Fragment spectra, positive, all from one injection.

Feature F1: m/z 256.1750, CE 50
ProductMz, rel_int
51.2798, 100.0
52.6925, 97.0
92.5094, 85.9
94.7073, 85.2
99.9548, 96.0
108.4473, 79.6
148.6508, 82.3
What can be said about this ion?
Tentative composition C10H26NO6+. This ion alone may not settle the call. Much of the strong signal is not assigned to this ion. Observed at 18.9 min.

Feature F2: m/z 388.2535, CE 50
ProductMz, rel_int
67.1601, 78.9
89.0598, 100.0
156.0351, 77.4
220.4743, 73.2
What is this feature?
Tentative composition C16H38NO9+. This scan alone may not settle the call. Much of the strong signal is not assigned to this ion. The spectrum may be mixed. Observed at 18.9 min.

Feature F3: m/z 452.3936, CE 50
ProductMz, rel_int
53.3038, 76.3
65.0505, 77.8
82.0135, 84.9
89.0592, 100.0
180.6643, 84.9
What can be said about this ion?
Tentative composition C24H54NO6+. This scan alone may not settle the call. Much of the strong signal is not assigned to this ion. Observed at 18.9 min.

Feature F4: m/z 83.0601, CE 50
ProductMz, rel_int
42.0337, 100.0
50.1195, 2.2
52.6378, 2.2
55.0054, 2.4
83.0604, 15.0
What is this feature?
Composition C4H7N2+; not identified further. This scan alone may not settle the call. Observed at 18.9 min.
Peaks: 42.0337 C2H4N+ loss of C2H3N | 83.0604 C4H7N2+ (precursor)

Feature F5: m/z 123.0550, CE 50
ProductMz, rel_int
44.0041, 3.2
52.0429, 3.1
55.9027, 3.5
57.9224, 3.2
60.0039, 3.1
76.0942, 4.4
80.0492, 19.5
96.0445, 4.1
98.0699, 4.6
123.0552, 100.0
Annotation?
Composition C6H7N2O+; not identified further. This scan alone may not settle the call. Observed at 19.0 min.

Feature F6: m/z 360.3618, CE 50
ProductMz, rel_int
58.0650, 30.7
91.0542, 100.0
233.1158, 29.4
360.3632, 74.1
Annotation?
Likely Cetalkonium, CCCCCCCCCCCCCCCC[N+](C)(C)Cc1ccccc1 or a close isomer (C25H46N, [M]+). Likely class: Benzene and substituted derivatives. Observed at 18.9 min.
Chance of each structure for C25H46N [M]+: Cetalkonium, CCCCCCCCCCCCCCCC[N+](C)(C)Cc1ccccc1, p=0.74 | other, p=0.26
Peaks: 58.0650 C3H8N+ | 91.0542 C7H7+ | 360.3632 C25H46N+ (precursor)

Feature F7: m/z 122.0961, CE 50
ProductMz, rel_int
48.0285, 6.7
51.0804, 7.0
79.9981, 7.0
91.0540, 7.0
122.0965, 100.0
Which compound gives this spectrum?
Composition C8H12N+; not identified further. Observed at 19.0 min.

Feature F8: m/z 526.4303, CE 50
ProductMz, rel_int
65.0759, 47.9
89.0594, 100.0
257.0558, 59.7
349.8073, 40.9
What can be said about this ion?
Tentative composition C27H60NO8+. This scan alone may not settle the call. Much of the strong signal is not assigned to this ion. Observed at 18.9 min.

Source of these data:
Species: Homo sapiens (uninfected)
Instrument: Thermo Orbitrap Exploris 240
Time: 12 h
Treatment: vehicle (DMSO)
Health: uninfected
Material: red blood cells
Sample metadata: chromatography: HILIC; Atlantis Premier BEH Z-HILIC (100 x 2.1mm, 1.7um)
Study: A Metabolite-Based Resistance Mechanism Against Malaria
